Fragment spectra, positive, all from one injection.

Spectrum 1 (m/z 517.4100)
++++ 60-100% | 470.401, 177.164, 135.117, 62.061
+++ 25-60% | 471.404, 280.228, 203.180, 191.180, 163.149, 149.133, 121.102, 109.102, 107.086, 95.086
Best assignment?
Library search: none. No formula scored well. By mass alone: 163.149 C12H19+, 149.133 C11H17+, 109.102 C8H13+, 107.086 C8H11+, 95.086 C7H11+, 62.061 C2H8NO+. Retention time: 445 s.

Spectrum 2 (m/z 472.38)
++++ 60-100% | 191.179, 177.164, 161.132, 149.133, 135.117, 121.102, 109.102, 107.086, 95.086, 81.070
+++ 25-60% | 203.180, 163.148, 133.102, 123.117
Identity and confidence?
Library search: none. No formula scored well. By mass alone: 163.148 C12H19+, 161.132 C12H17+, 149.133 C11H17+, 109.102 C8H13+, 107.086 C8H11+, 95.086 C7H11+, 81.070 C6H9+. Retention time: 454 s.

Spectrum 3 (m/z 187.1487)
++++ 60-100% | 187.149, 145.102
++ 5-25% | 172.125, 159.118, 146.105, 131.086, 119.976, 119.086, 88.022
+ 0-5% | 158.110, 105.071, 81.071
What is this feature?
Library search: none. No formula scored well. By mass alone: 131.086 C10H11+, 119.086 C9H11+. Retention time: 459 s.

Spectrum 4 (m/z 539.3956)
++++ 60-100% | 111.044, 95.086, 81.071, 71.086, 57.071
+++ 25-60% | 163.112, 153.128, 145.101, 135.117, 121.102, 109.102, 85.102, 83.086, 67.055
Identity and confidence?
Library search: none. No formula scored well. By mass alone: 111.044 C6H7O2+, 109.102 C8H13+, 95.086 C7H11+, 85.102 C6H13+, 83.086 C6H11+, 81.071 C6H9+, 71.086 C5H11+, 67.055 C5H7+, 57.071 C4H9+. Retention time: 460 s.

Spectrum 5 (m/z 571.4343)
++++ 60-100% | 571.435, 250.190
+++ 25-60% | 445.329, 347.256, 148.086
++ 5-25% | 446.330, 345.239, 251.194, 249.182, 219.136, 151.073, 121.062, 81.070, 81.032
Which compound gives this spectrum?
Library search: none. No formula scored well. By mass alone: 81.070 C6H9+. Retention time: 465 s.

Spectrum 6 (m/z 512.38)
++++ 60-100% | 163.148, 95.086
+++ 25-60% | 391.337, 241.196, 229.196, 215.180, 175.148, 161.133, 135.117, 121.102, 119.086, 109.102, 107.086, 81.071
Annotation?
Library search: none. No formula scored well. By mass alone: 163.148 C12H19+, 161.133 C12H17+, 119.086 C9H11+, 109.102 C8H13+, 107.086 C8H11+, 95.086 C7H11+, 81.071 C6H9+. Retention time: 467 s.

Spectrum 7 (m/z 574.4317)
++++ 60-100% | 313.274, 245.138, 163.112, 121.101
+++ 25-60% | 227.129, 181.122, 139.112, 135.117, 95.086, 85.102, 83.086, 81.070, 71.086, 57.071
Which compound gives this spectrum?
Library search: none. No formula scored well. By mass alone: 95.086 C7H11+, 85.102 C6H13+, 83.086 C6H11+, 81.070 C6H9+, 71.086 C5H11+, 57.071 C4H9+. Retention time: 469 s.

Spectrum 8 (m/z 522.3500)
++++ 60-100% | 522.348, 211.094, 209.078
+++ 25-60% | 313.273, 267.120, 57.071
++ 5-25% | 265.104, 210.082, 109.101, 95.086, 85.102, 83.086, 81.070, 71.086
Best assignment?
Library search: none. No formula scored well. By mass alone: 109.101 C8H13+, 95.086 C7H11+, 85.102 C6H13+, 83.086 C6H11+, 81.070 C6H9+, 71.086 C5H11+, 57.071 C4H9+. Retention time: 471 s.

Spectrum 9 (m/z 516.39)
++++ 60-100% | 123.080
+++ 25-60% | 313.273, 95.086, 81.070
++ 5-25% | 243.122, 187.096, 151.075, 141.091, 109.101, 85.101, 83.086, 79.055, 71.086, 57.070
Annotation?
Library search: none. No formula scored well. By mass alone: 109.101 C8H13+, 95.086 C7H11+, 85.101 C6H13+, 83.086 C6H11+, 81.070 C6H9+, 79.055 C6H7+, 71.086 C5H11+, 57.070 C4H9+. Retention time: 471 s.

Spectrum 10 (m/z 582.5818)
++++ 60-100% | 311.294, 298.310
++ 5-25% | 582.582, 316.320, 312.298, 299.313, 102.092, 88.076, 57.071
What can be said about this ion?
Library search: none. No formula scored well. By mass alone: 102.092 C5H12NO+, 88.076 C4H10NO+, 57.071 C4H9+. Retention time: 478 s.

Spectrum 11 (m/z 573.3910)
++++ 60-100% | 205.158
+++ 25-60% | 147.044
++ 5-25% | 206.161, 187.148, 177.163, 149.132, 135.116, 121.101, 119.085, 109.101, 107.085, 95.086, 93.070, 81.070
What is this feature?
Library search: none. No formula scored well. By mass alone: 149.132 C11H17+, 119.085 C9H11+, 109.101 C8H13+, 107.085 C8H11+, 95.086 C7H11+, 93.070 C7H9+, 81.070 C6H9+. Retention time: 484 s.

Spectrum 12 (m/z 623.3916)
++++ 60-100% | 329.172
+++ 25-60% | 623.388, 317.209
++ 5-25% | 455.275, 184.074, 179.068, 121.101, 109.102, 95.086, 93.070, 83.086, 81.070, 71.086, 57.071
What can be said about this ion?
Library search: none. No formula scored well. By mass alone: 109.102 C8H13+, 95.086 C7H11+, 93.070 C7H9+, 83.086 C6H11+, 81.070 C6H9+, 71.086 C5H11+, 57.071 C4H9+. Retention time: 484 s.

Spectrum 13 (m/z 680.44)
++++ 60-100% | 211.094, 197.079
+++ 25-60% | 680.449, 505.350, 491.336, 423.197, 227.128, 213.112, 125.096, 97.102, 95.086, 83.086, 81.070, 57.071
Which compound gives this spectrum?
Tentative composition C36H64NaO10+. Retention time: 485 s.

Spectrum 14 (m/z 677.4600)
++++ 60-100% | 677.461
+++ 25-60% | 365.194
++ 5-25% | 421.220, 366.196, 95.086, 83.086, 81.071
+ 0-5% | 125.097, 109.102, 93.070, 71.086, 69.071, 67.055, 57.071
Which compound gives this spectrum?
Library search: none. No formula scored well. By mass alone: 125.097 C8H13O+, 109.102 C8H13+, 95.086 C7H11+, 93.070 C7H9+, 83.086 C6H11+, 81.071 C6H9+, 71.086 C5H11+, 69.071 C5H9+, 67.055 C5H7+, 57.071 C4H9+. Retention time: 485 s.

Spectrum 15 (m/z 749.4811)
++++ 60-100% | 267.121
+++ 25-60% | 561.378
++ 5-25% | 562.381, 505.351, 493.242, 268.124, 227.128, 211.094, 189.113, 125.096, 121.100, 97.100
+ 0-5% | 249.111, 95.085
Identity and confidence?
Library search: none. No formula scored well. Retention time: 487 s.

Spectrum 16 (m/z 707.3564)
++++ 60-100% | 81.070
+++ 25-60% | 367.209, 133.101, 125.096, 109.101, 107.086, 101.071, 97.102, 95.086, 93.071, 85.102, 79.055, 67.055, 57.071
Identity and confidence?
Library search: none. No formula scored well. By mass alone: 109.101 C8H13+, 107.086 C8H11+, 101.071 C4H9N2O+, 97.102 C7H13+, 95.086 C7H11+, 93.071 C7H9+, 85.102 C6H13+, 81.070 C6H9+, 79.055 C6H7+, 67.055 C5H7+, 57.071 C4H9+. Retention time: 489 s.

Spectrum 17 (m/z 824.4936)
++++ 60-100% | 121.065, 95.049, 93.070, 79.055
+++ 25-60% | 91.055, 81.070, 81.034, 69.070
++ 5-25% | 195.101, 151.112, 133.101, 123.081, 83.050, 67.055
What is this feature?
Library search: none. No formula scored well. By mass alone: 95.049 C6H7O+, 93.070 C7H9+, 91.055 C7H7+, 83.050 C5H7O+, 81.070 C6H9+, 81.034 C5H5O+, 79.055 C6H7+, 69.070 C5H9+, 67.055 C5H7+. Retention time: 498 s.

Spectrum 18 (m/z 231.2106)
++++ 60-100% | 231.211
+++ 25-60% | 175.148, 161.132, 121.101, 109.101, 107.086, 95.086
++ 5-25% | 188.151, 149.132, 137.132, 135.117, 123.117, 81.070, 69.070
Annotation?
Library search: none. No formula scored well. By mass alone: 161.132 C12H17+, 149.132 C11H17+, 137.132 C10H17+, 109.101 C8H13+, 107.086 C8H11+, 95.086 C7H11+, 81.070 C6H9+, 69.070 C5H9+. Retention time: 498 s.

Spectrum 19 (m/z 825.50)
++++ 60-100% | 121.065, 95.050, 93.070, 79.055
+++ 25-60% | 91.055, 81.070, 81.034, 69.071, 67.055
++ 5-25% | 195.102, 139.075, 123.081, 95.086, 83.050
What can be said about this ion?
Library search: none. No formula scored well. By mass alone: 95.086 C7H11+, 95.050 C6H7O+, 93.070 C7H9+, 91.055 C7H7+, 83.050 C5H7O+, 81.070 C6H9+, 81.034 C5H5O+, 79.055 C6H7+, 69.071 C5H9+, 67.055 C5H7+. Retention time: 499 s.

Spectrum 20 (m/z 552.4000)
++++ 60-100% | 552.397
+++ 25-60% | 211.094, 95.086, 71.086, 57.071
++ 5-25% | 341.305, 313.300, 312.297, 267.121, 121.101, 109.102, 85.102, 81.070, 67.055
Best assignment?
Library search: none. No formula scored well. By mass alone: 109.102 C8H13+, 95.086 C7H11+, 85.102 C6H13+, 81.070 C6H9+, 71.086 C5H11+, 67.055 C5H7+, 57.071 C4H9+. Retention time: 500 s.

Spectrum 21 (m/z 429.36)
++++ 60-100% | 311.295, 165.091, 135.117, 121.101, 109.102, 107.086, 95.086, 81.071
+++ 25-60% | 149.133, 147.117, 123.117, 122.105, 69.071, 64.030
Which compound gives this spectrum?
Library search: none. No formula scored well. By mass alone: 149.133 C11H17+, 109.102 C8H13+, 107.086 C8H11+, 95.086 C7H11+, 81.071 C6H9+, 69.071 C5H9+. Retention time: 507 s.

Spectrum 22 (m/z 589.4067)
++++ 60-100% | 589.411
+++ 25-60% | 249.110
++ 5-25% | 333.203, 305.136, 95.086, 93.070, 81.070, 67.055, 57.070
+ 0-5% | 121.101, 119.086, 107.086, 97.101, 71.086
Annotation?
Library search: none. No formula scored well. By mass alone: 119.086 C9H11+, 107.086 C8H11+, 97.101 C7H13+, 95.086 C7H11+, 93.070 C7H9+, 81.070 C6H9+, 71.086 C5H11+, 67.055 C5H7+, 57.070 C4H9+. Retention time: 511 s.

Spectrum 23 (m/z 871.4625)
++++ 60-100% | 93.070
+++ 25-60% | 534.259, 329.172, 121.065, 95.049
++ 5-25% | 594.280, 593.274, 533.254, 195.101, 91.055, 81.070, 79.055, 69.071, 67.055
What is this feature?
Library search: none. No formula scored well. By mass alone: 95.049 C6H7O+, 93.070 C7H9+, 91.055 C7H7+, 81.070 C6H9+, 79.055 C6H7+, 69.071 C5H9+, 67.055 C5H7+. Retention time: 511 s.

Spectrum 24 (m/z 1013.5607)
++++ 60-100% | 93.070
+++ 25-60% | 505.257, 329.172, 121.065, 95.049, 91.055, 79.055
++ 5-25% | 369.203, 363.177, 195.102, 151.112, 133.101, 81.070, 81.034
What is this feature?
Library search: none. No formula scored well. By mass alone: 95.049 C6H7O+, 93.070 C7H9+, 91.055 C7H7+, 81.070 C6H9+, 81.034 C5H5O+, 79.055 C6H7+. Retention time: 512 s.

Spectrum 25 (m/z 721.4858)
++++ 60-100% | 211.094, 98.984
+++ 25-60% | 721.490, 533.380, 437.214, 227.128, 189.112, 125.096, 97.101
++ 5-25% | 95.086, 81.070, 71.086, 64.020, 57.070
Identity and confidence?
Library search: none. No formula scored well. By mass alone: 97.101 C7H13+, 95.086 C7H11+, 81.070 C6H9+, 71.086 C5H11+, 57.070 C4H9+. Retention time: 513 s.

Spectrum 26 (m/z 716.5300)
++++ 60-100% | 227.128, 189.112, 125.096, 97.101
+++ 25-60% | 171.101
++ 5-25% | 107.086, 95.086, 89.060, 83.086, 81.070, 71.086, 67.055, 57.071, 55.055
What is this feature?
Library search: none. No formula scored well. By mass alone: 107.086 C8H11+, 97.101 C7H13+, 95.086 C7H11+, 89.060 C4H9O2+, 83.086 C6H11+, 81.070 C6H9+, 71.086 C5H11+, 67.055 C5H7+, 57.071 C4H9+, 55.055 C4H7+. Retention time: 514 s.

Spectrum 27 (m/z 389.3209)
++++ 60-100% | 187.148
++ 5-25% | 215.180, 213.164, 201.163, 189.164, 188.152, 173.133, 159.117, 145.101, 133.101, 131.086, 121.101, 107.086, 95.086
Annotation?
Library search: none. No formula scored well. By mass alone: 173.133 C13H17+, 131.086 C10H11+, 107.086 C8H11+, 95.086 C7H11+. Retention time: 515 s.

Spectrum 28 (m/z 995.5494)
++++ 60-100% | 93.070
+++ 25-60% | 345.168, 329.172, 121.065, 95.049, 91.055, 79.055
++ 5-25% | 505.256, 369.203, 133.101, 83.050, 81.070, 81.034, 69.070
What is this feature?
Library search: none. No formula scored well. By mass alone: 95.049 C6H7O+, 93.070 C7H9+, 91.055 C7H7+, 83.050 C5H7O+, 81.070 C6H9+, 81.034 C5H5O+, 79.055 C6H7+, 69.070 C5H9+. Retention time: 522 s.

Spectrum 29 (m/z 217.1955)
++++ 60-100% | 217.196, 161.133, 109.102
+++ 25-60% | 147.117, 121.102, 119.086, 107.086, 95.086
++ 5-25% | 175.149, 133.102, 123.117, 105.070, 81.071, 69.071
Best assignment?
The ion at 109.102 would be the monomer if this is a proton-bound dimer. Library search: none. No formula scored well. By mass alone: 161.133 C12H17+, 119.086 C9H11+, 109.102 C8H13+, 107.086 C8H11+, 105.070 C8H9+, 95.086 C7H11+, 81.071 C6H9+, 69.071 C5H9+. Retention time: 568 s.

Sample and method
Source: Euphorbiaceae
Mass spectrometer: Q-Exactive Plus
Preparation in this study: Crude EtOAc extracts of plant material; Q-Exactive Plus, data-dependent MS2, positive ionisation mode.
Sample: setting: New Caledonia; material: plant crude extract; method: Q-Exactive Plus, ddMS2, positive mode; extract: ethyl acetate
Title: New Caledonian Euphorbiaceae part1
